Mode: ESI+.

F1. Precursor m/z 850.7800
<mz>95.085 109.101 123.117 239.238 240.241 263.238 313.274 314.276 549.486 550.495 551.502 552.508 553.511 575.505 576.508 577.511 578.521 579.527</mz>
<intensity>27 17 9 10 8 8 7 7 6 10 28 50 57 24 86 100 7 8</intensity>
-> Tentative composition C53H102NO6+. What was isolated is the M+2 isotope of that ion. RT 27.9 min.

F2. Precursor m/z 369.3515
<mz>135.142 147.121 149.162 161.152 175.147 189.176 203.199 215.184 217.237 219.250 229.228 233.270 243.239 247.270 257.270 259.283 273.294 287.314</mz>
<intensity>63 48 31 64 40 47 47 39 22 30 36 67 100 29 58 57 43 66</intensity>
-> Ion formula C27H45+; adduct and structure open. This scan alone may not settle the call. Much of the strong signal is not assigned to this ion. RT 27.9 min.

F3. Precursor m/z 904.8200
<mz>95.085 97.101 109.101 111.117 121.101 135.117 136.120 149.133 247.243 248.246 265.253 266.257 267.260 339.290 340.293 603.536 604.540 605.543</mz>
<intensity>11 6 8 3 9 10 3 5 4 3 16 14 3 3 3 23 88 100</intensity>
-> Tentative composition C57H108NO6+. What was isolated is the M+2 isotope of that ion. RT 28.2 min.

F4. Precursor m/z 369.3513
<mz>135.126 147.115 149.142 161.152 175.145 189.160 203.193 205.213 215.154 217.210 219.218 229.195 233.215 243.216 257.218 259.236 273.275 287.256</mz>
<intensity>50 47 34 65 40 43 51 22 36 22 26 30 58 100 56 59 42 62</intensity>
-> Tentative composition C27H45+. This scan alone may not settle the call. Much of the strong signal is not assigned to this ion. RT 28.2 min.

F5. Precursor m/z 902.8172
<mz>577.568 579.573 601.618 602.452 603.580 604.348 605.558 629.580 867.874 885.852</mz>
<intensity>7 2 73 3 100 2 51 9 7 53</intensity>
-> Tentative composition C57H108NO6+. RT 28.4 min.

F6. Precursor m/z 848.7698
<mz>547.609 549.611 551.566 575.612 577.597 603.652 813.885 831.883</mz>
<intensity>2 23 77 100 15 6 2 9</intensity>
<label>"" "" "" "C40H79O+" "" "" "" ""</label>
-> Tentative composition C53H102NO6+. RT 27.8 min.

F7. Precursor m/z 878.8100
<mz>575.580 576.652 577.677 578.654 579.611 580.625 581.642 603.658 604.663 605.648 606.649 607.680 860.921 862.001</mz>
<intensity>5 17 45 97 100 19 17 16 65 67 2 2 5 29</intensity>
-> Tentative composition C55H106NO6+. What was isolated is the M+2 isotope of that ion. RT 28.3 min.

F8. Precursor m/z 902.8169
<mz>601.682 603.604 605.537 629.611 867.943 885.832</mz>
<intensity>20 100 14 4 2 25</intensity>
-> Ion formula C57H108NO6+; adduct and structure open. RT 28.2 min.

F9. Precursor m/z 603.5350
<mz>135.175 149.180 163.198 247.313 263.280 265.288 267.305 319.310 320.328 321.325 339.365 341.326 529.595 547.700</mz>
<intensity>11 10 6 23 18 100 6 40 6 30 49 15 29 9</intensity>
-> Ion formula C39H71O4+; adduct and structure open. This scan alone may not settle the call. RT 28.3 min.

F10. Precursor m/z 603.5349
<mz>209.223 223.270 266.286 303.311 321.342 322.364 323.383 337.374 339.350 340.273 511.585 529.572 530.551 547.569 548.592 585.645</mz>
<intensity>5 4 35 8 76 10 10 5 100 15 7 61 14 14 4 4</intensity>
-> Ion formula C39H71O4+; adduct and structure open. This scan alone may not settle the call. RT 28.1 min.

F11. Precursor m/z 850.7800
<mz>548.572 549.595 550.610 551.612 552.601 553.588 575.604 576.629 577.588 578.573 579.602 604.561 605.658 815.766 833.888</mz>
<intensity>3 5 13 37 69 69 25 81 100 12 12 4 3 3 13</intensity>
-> Tentative composition C53H102NO6+. What was isolated is the M+2 isotope of that ion. RT 27.9 min.

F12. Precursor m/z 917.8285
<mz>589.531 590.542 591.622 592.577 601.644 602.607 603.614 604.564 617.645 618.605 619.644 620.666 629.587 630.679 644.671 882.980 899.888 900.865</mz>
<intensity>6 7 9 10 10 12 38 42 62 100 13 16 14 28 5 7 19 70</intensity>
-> Tentative composition C57H109N2O6+. This ion alone may not settle the call. RT 28.4 min.

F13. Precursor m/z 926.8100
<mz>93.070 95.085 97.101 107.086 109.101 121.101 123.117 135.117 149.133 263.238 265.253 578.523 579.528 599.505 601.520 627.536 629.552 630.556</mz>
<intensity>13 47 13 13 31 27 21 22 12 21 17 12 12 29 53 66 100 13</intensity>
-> Tentative composition C59H106NO6+. RT 27.8 min.

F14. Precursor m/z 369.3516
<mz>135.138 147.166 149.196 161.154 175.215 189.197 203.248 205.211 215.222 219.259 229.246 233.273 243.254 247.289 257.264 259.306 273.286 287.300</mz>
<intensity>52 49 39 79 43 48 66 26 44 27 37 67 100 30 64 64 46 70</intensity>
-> Ion formula C27H45+; adduct and structure open. This scan alone may not settle the call. Much of the strong signal is not assigned to this ion. RT 28.1 min.

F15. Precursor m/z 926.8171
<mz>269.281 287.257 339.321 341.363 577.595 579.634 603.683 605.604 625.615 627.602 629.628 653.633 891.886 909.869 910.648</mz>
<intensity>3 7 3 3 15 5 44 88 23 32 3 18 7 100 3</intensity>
<label>"" "" "" "" "C39H77O2+" "" "C43H87+" "C44H77+" "C40H81O4+" "" "" "" "" "" ""</label>
-> Ion formula C59H108NO6+; adduct and structure open. RT 28.1 min.

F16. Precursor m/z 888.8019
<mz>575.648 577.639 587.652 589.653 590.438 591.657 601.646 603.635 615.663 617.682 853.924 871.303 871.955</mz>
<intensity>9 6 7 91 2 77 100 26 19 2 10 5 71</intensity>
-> Tentative composition C56H106NO6+. This scan alone may not settle the call. RT 28.1 min.

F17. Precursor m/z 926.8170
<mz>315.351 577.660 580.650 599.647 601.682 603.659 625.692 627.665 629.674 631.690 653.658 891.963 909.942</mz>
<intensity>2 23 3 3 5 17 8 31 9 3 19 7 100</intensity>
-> Tentative composition C59H108NO6+. Much of the strong signal is not assigned to this ion. RT 27.9 min.

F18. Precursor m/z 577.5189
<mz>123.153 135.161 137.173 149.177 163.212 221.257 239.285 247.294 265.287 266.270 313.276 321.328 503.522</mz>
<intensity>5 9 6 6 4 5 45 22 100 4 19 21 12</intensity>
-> Tentative composition C37H69O4+. This scan alone may not settle the call. RT 28.1 min.

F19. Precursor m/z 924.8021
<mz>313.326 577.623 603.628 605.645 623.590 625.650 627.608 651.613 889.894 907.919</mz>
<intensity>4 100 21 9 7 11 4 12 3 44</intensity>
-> Tentative composition C59H106NO6+. RT 27.8 min.

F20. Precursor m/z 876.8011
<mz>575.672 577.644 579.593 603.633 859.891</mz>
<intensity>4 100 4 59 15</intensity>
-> Tentative composition C55H106NO6+. This scan alone may not settle the call. RT 28.2 min.

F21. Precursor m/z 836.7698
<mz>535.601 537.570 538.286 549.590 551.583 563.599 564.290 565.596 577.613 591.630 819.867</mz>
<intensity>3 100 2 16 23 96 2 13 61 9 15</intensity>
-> Tentative composition C52H102NO6+. This scan alone may not settle the call. RT 28.0 min.

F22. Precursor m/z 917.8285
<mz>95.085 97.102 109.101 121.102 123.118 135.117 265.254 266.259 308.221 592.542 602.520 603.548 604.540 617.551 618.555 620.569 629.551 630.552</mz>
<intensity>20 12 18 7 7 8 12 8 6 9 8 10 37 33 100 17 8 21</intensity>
<label>"C7H11+" "C7H13+" "C8H13+" "C9H13+" "C9H15+" "C10H15+" "C18H33O+" "" "C18H30NO3+" "" "" "C38H71N2O3+" "" "C40H73O4+" "" "" "C41H73O4+" ""</label>
-> Tentative composition C57H109N2O6+. This ion alone may not settle the call. RT 28.3 min.

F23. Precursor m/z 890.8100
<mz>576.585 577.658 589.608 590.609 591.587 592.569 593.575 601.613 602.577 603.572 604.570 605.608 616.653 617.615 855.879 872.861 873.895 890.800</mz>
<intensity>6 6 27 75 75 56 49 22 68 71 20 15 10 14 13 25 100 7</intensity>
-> Ion formula C56H106NO6+; adduct and structure open. What was isolated is the M+2 isotope of that ion. RT 28.0 min.

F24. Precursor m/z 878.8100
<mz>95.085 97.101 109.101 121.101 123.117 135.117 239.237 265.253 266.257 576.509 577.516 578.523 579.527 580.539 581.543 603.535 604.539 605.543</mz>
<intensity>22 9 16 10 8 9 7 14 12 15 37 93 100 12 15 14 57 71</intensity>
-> Tentative composition C55H106NO6+. What was isolated is the M+2 isotope of that ion. RT 28.3 min.

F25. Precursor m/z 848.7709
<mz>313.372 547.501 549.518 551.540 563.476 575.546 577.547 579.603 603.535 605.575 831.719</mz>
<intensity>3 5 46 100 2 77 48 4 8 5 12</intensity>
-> Ion formula C53H102NO6+; adduct and structure open. This scan alone may not settle the call. RT 28.0 min.

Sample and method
Acquired on: LTQ Velos ETD
Sample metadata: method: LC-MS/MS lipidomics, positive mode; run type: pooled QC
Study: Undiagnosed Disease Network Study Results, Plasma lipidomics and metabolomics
